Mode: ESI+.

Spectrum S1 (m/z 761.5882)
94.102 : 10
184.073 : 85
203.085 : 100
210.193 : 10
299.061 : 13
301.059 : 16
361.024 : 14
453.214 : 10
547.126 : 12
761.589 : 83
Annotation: Likely the lipid PC 34:1 (C42H82NO8P, [M+H]+). The selected precursor is its M+1 isotope peak. Confidence 0.75. The spectrum may be mixed. Eluted at 1583 s. Energy setting: 21.

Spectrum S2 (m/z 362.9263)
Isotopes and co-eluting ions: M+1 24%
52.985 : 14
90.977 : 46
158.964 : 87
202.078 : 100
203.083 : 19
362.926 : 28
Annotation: Likely salt cluster ion: C5H5O10Na6+. Confidence 0.86. Eluted at 1581 s. Energy setting: 21.

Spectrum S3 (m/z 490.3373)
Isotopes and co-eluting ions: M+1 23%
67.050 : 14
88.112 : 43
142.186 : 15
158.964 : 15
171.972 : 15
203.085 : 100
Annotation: Formula candidates: C25H48NO8+ (score 0.53, explains 52%). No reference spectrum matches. Eluted at 1589 s. Energy setting: 21.

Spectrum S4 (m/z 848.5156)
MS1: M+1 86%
89.060 : 16
103.124 : 6
105.070 : 19 (C8H9+)
133.086 : 12
154.175 : 6
370.988 : 6 (C13H7O13+)
373.216 : 7 (C26H29O2+)
472.420 : 7
669.411 : 6
848.518 : 100 (C46H74NO13+ precursor)
Annotation: Ion formula probably C46H74NO13+. A better scan would help confirm this. Confidence 0.82. Eluted at 1601 s. Energy setting: 21.

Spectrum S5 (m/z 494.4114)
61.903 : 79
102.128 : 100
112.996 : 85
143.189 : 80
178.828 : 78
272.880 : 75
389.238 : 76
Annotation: Ion formula probably C30H54NO4+. The selected precursor is its M+2 isotope peak. Eluted at 1585 s. Energy setting: 21.

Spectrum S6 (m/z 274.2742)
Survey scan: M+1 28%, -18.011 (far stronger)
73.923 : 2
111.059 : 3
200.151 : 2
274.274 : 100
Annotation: Ion formula probably C16H36NO2+. Eluted at 1588 s. Energy setting: 21.

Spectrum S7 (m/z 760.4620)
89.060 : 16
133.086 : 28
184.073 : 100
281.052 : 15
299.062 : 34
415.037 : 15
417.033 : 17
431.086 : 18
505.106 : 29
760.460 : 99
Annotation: No confident formula. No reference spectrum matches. The spectrum may be mixed. Eluted at 1594 s. Energy setting: 21.

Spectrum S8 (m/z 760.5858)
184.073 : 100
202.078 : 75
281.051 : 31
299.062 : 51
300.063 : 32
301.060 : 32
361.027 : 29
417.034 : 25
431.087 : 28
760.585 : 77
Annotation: No confident formula. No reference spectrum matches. The spectrum may be mixed. Eluted at 1582 s. Energy setting: 21.

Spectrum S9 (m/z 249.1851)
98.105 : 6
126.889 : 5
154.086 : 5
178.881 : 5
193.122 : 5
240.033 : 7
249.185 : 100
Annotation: Ion formula C16H25O2+; adduct and structure open. A better scan would help confirm this. Eluted at 1592 s. Energy setting: 21.

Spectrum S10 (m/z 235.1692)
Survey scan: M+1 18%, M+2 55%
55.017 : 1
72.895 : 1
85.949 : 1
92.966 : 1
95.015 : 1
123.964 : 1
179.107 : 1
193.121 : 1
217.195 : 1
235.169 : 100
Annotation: Ion formula probably C15H23O2+. Eluted at 1600 s. Energy setting: 21.

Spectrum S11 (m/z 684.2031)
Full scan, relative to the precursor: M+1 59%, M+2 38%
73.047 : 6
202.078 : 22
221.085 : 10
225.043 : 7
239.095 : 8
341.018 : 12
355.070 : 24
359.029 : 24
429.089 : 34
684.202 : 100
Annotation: Likely siloxane background ion. Confidence 0.95. Eluted at 1582 s. Energy setting: 21.

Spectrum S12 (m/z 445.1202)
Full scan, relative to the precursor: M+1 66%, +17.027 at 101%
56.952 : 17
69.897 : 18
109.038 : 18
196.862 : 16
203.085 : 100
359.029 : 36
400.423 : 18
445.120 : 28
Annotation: Likely siloxane background ion. A better scan would help confirm this. Confidence 0.93. Eluted at 1574 s. Energy setting: 21.

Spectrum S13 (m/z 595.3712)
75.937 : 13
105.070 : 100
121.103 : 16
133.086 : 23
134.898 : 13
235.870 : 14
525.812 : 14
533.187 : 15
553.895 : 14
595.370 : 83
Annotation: No confident formula. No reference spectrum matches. Eluted at 1599 s. Energy setting: 21.

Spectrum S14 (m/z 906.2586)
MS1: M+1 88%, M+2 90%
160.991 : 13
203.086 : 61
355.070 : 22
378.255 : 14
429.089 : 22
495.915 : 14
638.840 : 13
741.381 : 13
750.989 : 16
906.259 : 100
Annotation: Likely siloxane background ion. A better scan would help confirm this. Confidence 0.93. Eluted at 1572 s. Energy setting: 21.

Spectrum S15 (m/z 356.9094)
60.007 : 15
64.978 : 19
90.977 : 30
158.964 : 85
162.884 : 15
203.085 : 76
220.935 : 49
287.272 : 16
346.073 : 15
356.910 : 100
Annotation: Likely inorganic or metal-containing ion. Confidence 0.80. Eluted at 1590 s. Energy setting: 21.

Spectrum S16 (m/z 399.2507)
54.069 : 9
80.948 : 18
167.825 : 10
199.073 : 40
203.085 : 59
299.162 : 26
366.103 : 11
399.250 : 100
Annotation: Ion formula probably C18H40O7P+. Eluted at 1599 s. Energy setting: 21.

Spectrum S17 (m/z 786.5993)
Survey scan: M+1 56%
116.102 : 11
184.074 : 25 (C5H15NO4P+)
200.882 : 9
203.085 : 100 (C16H11+)
285.708 : 9
454.128 : 10
786.602 : 61 (C44H85NO8P+ precursor)
Annotation: Ion formula probably C44H85NO8P+. A better scan would help confirm this. Confidence 0.80. Eluted at 1583 s. Energy setting: 21.

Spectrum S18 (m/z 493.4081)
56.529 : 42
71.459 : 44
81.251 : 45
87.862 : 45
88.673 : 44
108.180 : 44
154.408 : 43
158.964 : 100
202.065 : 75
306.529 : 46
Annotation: Ion formula probably C30H54NO4+. The selected precursor is its M+1 isotope peak. Eluted at 1571 s. Energy setting: 21.

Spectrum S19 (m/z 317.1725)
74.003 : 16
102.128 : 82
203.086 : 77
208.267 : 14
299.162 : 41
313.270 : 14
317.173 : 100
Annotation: Ion formula probably C17H26NaO4+. This ion alone may not settle the call. Some main peaks are unassigned, so the spectrum may be mixed. The spectrum may be mixed. Eluted at 1586 s. Energy setting: 21.

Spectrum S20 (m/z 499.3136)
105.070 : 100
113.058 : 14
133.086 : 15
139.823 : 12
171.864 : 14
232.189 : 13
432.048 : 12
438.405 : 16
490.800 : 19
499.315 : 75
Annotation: No confident formula. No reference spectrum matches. Eluted at 1597 s. Energy setting: 21.

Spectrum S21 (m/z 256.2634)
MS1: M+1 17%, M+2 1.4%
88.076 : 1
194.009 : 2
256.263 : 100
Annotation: Ion formula probably C16H34NO+. A better scan would help confirm this. Eluted at 1599 s. Energy setting: 21.

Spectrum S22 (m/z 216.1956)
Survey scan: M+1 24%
74.957 : 19
138.080 : 20
155.070 : 29
184.170 : 92 (C11H22NO+ (CH4O lost))
198.186 : 100 (C12H24NO+ (H2O lost))
206.168 : 19
213.981 : 19
216.196 : 76 (C12H26NO2+ precursor)
Annotation: Ion C12H26NO2+, likely [M+H]+ of C12H25NO2; structure open. A better scan would help confirm this. Confidence 0.73. Eluted at 1574 s. Energy setting: 21.

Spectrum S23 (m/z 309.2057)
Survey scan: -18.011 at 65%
78.910 : 7
115.039 : 15 (C5H7O3+)
221.117 : 38 (C13H17O3+ (C5H12O lost))
253.143 : 14 (C14H21O4+ (C4H8 lost))
277.180 : 11 (C17H25O3+ (CH4O lost))
309.205 : 100 (C18H29O4+ precursor)
Annotation: Ion formula probably C18H29O4+. Confidence 0.79. Eluted at 1597 s. Energy setting: 21.

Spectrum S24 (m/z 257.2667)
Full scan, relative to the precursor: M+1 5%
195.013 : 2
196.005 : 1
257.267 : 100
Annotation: Ion formula probably C16H34NO+. The selected precursor is its M+1 isotope peak. Eluted at 1598 s. Energy setting: 21.

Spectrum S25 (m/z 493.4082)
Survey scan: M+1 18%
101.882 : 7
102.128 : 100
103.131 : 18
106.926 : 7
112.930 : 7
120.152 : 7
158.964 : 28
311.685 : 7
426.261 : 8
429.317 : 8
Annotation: [M+H]+ of C30H53NO4; a weak lead is CCCCCCNC(=O)CCC(C)C1CCC2C3C(O)CC4CC(O)CCC4(C)C3CC(O)C12C or something close to it. The selected precursor is its M+1 isotope peak. Confidence 0.67. Eluted at 1589 s. Energy setting: 21.

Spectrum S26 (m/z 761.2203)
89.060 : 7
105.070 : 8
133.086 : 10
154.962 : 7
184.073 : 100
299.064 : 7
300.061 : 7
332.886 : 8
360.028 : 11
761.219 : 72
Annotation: No confident formula. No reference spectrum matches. The spectrum may be mixed. Eluted at 1590 s. Energy setting: 21.

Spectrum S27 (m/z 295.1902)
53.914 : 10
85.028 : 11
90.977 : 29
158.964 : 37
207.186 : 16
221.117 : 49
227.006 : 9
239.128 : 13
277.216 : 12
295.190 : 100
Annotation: Ion formula C17H27O4+; adduct and structure open. The spectrum may be mixed. Eluted at 1594 s. Energy setting: 21.

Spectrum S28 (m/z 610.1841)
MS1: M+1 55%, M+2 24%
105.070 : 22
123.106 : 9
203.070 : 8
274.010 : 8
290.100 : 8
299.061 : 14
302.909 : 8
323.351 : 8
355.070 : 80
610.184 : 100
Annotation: Likely siloxane background ion. A better scan would help confirm this. Confidence 0.93. Eluted at 1594 s. Energy setting: 21.

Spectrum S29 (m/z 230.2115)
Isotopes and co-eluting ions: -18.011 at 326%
59.964 : 11
60.924 : 12
80.102 : 10
94.950 : 10
95.117 : 10
126.836 : 10
140.143 : 14 (C9H18N+ (C4H10O2 lost))
198.185 : 98 (C12H24NO+ (CH4O lost))
212.200 : 66 (C13H26NO+ (H2O lost))
230.211 : 100 (C13H28NO2+ precursor)
Annotation: Ion C13H28NO2+, likely [M+H]+ of C13H27NO2; structure open. A better scan would help confirm this. Confidence 0.80. Eluted at 1599 s. Energy setting: 21.

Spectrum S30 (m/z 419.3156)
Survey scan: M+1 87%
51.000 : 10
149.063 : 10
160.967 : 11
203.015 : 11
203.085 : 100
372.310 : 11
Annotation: No confident formula. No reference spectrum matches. Eluted at 1574 s. Energy setting: 21.

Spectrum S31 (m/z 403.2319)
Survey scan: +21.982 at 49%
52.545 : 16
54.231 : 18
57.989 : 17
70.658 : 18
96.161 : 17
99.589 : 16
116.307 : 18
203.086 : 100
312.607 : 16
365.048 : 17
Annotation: Ion formula probably C20H35O8+. A better scan would help confirm this. Some main peaks are unassigned, so the spectrum may be mixed. Eluted at 1575 s. Energy setting: 21.

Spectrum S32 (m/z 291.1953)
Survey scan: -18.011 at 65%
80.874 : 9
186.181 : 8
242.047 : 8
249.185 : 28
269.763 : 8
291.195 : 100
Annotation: Ion formula probably C18H27O3+. Eluted at 1589 s. Energy setting: 21.

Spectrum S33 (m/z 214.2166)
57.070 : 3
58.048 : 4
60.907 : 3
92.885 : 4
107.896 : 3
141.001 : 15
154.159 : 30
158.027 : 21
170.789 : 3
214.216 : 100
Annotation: Ion formula probably C13H28NO+. Eluted at 1588 s. Energy setting: 21.

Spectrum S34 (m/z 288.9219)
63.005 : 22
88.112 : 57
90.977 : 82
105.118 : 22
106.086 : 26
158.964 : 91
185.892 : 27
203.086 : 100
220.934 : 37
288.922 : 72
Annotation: Likely inorganic or metal-containing ion. Confidence 0.80. Eluted at 1587 s. Energy setting: 21.

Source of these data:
Organism or sample type: Homo sapiens; human cytomegalovirus
Mass spectrometer: Thermo Orbitrap Exploris 240
Study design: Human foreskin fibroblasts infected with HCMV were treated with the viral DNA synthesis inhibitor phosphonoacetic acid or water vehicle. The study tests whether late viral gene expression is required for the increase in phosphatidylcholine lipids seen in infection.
Run details: treatment: HCMV infection with phosphonoacetic acid; method: positive mode, reversed phase C18; dose: 100 ug/mL; strain: primary human foreskin fibroblasts (HFF); material: cultured primary fibroblast cells; time: 72 hours post infection
Dataset: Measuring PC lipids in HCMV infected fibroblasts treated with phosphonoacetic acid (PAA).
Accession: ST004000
